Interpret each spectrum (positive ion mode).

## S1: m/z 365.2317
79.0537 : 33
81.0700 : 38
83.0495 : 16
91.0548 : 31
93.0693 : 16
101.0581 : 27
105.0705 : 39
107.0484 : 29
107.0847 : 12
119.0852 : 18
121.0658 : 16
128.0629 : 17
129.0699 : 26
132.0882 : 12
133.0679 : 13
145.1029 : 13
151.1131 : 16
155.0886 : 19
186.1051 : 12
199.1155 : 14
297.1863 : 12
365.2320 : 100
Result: Assigned ions: 129.0699 C10H9+, 107.0484 C7H7O+, 105.0705 C8H9+, 91.0548 C7H7+, 81.0700 C6H9+, 79.0537 C6H7+. Likely formula C21H32O5 ([M+H]+, ion C21H33O5+). (p = 0.70). Retention 3.2 min.

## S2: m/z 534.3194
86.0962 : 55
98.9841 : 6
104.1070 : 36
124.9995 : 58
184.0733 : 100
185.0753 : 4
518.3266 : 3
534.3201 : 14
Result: Peaks explained: 184.0733 C5H15NO4P+, 124.9995 C2H6O4P+, 86.0962 C5H12N+. Likely the lipid PC 18:2 (C26H48NO8P, [M+H]+). (p = 0.71). Retention 3.1 min.

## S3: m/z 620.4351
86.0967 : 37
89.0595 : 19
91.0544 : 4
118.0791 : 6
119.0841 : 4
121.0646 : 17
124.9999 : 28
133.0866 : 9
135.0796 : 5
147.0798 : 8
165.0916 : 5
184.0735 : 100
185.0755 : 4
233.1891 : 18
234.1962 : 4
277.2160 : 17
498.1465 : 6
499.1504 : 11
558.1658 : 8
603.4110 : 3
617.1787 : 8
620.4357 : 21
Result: Low-mass fragments fit 133.0866 C6H13O3+, 89.0595 C4H9O2+, 86.0967 C5H12N+. Possible markers: 89.0595 (polyethylene glycol unit). No formula scored well. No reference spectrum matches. Retention 3.6 min.

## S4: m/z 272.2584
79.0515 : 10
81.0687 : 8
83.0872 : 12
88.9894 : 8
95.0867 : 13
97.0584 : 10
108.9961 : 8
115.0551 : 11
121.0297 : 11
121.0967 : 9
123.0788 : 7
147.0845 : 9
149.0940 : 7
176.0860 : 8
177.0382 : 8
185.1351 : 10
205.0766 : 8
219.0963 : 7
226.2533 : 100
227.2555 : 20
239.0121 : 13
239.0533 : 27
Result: Mass differences fit CH2O2 to 226.2533. Fragments: 226.2533 C15H32N+, 95.0867 C7H11+. Likely formula C16H33NO2 ([M+H]+, ion C16H34NO2+). Likely class: Carboxylic acids and derivatives. (p = 0.79). Retention 3.2 min.

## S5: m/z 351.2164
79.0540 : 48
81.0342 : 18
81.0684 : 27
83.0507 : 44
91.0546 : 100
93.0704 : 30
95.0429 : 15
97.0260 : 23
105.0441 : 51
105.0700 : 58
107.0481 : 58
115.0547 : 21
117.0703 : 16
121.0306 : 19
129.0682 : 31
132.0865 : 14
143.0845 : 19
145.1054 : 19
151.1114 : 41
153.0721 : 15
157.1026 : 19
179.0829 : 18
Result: Peaks explained: 107.0481 C7H7O+, 105.0700 C8H9+, 91.0546 C7H7+, 79.0540 C6H7+. Likely formula C20H30O5 ([M+H]+, ion C20H31O5+). Retention 3.1 min.

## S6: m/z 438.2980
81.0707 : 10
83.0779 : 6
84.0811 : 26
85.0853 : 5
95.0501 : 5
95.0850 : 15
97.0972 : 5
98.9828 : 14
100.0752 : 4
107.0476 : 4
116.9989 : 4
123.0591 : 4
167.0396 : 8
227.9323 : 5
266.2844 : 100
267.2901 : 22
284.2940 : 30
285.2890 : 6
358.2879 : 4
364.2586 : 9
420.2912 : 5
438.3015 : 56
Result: Main product ions: 284.2940 C18H38NO+, 266.2844 C18H36N+. Likely formula C21H44NO6P ([M+H]+, ion C21H45NO6P+). (p = 0.88). Retention 3.5 min.

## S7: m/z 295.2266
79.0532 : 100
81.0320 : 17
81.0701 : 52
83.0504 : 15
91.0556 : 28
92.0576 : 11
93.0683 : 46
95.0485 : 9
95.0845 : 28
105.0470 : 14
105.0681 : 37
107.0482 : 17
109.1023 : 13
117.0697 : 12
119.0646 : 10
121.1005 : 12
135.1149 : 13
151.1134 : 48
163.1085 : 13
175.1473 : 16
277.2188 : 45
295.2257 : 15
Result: Composition C18H31O3+; not identified further. This scan alone may not settle the call. Retention 3.3 min.

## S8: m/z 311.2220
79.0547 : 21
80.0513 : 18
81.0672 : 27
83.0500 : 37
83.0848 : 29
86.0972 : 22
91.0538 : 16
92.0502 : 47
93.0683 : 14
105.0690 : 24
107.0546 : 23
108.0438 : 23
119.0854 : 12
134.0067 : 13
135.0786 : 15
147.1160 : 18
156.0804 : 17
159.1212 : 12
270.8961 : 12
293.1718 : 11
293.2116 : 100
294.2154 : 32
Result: Mass differences fit H2O to 293.2116. Low-mass fragments fit 92.0502 C6H6N+, 86.0972 C5H12N+, 83.0848 C6H11+, 83.0500 C5H7O+, 79.0547 C6H7+. Possible markers: 86.0972 (leucine or isoleucine immonium). No formula scored well. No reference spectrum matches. Retention 3.4 min.

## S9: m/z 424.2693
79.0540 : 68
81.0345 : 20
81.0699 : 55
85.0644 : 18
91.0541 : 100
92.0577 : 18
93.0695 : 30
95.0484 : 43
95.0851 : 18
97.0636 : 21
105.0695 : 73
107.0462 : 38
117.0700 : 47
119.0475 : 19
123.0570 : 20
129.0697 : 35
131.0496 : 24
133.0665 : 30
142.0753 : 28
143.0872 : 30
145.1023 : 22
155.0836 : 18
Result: Assigned ions: 105.0695 C8H9+, 91.0541 C7H7+. Likely formula C23H34O6 ([M+NH4]+, ion C23H38NO6+). (p = 0.82). Retention 3.1 min.
Structure candidates for C23H34O6 [M+NH4]+, most likely first: 36% Pterocidin, CCC=CC=C(OC)C(O)C(C)CC(C=CC=CC1OC(=O)C=CC1OC)OC | 7% CCC=CCC=CCC(O)C1CC(O)C(C=CC(O)CC#CCCC(=O)OC)O1 | 57% not listed

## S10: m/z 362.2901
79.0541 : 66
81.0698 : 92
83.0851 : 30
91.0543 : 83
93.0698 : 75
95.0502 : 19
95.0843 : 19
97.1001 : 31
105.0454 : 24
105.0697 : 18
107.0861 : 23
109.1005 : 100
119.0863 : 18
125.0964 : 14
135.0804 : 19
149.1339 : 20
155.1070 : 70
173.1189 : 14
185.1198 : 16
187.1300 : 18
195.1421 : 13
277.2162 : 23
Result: Fragments: 155.1070 C9H15O2+, 109.1005 C8H13+, 93.0698 C7H9+, 91.0543 C7H7+, 81.0698 C6H9+, 79.0541 C6H7+. Likely the lipid FA 18:1;O3 methyl ester (C19H36O5, [M+NH4]+). (p = 0.76). Retention 3.1 min.

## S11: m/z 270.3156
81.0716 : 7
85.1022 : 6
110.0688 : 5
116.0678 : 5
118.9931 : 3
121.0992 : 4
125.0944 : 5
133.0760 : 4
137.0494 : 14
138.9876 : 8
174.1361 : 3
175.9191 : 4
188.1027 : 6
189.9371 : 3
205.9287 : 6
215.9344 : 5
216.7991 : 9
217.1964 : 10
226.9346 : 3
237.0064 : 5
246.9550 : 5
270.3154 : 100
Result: Ion formula probably C18H40N+. Retention 3.6 min.

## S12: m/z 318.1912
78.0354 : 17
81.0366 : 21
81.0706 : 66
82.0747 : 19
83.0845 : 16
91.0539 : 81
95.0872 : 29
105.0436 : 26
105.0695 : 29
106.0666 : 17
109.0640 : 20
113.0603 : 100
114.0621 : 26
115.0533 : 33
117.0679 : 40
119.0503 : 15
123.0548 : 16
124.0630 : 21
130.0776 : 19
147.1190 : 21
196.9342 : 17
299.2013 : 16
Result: Ion formula probably C15H28NO6+. This scan alone may not settle the call. Retention 3.2 min.

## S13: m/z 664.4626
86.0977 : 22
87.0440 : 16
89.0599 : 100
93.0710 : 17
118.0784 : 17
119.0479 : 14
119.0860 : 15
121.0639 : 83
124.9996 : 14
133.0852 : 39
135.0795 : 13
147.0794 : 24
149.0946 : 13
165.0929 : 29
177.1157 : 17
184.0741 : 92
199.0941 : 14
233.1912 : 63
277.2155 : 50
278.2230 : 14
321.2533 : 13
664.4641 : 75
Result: Low-mass fragments fit 119.0860 C9H11+, 93.0710 C7H9+, 89.0599 C4H9O2+, 87.0440 C4H7O2+. Possible markers: 89.0599 (polyethylene glycol unit). No formula scored well. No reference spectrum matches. Retention 3.6 min.

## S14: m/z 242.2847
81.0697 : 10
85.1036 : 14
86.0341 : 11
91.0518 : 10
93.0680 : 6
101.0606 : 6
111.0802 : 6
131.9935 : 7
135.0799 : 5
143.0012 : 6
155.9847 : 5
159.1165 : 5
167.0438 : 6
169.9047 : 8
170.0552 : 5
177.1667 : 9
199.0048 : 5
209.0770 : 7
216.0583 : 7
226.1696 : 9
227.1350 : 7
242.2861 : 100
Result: Ion formula probably C16H36N+. Retention 3.4 min.

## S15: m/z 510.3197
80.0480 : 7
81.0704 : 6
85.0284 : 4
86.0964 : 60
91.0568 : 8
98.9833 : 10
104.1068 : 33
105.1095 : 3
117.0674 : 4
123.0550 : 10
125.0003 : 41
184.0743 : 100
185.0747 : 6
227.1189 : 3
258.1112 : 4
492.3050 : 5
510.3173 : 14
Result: Fragments: 184.0743 C5H15NO4P+, 125.0003 C2H6O4P+, 104.1068 C5H14NO+, 98.9833 H4O4P+, 86.0964 C5H12N+, 81.0704 C6H9+. Tentatively the lipid LPC 16:1;O (C24H48NO8P, [M+H]+). (p = 0.91). Retention 3.2 min.

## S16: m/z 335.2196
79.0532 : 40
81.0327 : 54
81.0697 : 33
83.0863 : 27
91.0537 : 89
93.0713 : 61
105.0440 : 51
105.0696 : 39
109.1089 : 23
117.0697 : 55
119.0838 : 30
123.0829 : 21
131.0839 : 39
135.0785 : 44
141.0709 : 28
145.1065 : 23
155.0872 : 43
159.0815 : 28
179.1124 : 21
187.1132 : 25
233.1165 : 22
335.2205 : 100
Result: Fragments: 117.0697 C9H9+, 91.0537 C7H7+. Ion formula probably C20H31O4+. Retention 3.3 min.

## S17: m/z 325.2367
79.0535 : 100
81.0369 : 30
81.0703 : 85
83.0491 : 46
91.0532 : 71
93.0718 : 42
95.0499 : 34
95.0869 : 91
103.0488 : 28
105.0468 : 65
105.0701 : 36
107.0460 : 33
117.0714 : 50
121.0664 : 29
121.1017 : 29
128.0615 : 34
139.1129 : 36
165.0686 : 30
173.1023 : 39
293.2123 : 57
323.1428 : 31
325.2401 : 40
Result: Mass differences fit CH4O to 293.2123. Assigned ions: 293.2123 C18H29O3+, 105.0701 C8H9+, 91.0532 C7H7+, 83.0491 C5H7O+, 81.0703 C6H9+, 79.0535 C6H7+. Likely formula C19H32O4 ([M+H]+, ion C19H33O4+). Retention 3.3 min.

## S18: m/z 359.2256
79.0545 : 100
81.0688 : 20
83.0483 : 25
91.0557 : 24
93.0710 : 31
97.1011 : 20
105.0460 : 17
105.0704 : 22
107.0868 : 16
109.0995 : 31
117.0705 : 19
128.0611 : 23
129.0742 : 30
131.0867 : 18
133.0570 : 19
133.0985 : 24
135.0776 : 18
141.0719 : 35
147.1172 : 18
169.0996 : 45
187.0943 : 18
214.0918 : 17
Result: Low-mass fragments fit 117.0705 C9H9+, 105.0704 C8H9+, 97.1011 C7H13+, 93.0710 C7H9+, 79.0545 C6H7+. No formula scored well. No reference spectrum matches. Retention 3.4 min.

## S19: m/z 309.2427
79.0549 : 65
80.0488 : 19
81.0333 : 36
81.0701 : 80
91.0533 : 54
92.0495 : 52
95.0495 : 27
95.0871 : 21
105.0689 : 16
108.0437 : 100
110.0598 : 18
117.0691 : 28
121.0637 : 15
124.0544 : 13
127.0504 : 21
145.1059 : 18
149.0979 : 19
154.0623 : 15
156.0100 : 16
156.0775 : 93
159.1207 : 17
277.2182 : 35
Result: Mass differences fit CH4O to 277.2182. Fragment formulas: 91.0533 C7H7+, 81.0701 C6H9+, 81.0333 C5H5O+, 79.0549 C6H7+. Composition C19H33O3+; not identified further. Retention 3.1 min.

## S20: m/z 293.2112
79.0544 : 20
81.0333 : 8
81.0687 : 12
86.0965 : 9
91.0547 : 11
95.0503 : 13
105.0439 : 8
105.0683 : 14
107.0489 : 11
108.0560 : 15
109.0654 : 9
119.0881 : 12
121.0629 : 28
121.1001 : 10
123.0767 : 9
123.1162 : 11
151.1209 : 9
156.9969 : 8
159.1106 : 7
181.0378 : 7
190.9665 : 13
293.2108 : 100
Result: Low-mass fragments fit 109.0654 C7H9O+, 95.0503 C6H7O+, 91.0547 C7H7+, 86.0965 C5H12N+, 79.0544 C6H7+. Possible markers: 91.0547 (benzyl or tropylium), 86.0965 (leucine or isoleucine immonium). No formula scored well. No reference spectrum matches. Retention 3.4 min.

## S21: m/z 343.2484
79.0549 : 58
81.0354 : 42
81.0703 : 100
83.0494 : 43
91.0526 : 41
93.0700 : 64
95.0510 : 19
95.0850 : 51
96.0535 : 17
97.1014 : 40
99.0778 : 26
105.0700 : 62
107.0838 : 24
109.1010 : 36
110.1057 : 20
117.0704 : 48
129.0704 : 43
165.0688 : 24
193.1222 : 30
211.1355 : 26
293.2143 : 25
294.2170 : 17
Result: Fragment formulas: 105.0700 C8H9+, 93.0700 C7H9+, 81.0703 C6H9+, 79.0549 C6H7+. Ion formula probably C19H35O5+. (p = 0.57). Retention 3.3 min.

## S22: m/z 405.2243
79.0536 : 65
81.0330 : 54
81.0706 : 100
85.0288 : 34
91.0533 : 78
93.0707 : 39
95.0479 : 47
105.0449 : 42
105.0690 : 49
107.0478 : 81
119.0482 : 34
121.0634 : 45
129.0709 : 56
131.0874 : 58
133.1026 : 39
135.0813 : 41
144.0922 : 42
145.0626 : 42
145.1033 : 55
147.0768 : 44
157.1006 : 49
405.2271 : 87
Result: Ion formula probably C23H33O6+. This scan alone may not settle the call. Retention 3.1 min.

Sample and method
Source: Mus musculus
Instrument: maXis
Health: chronic Trypanosoma cruzi infection (Chagas disease)
Material: heart tissue
Data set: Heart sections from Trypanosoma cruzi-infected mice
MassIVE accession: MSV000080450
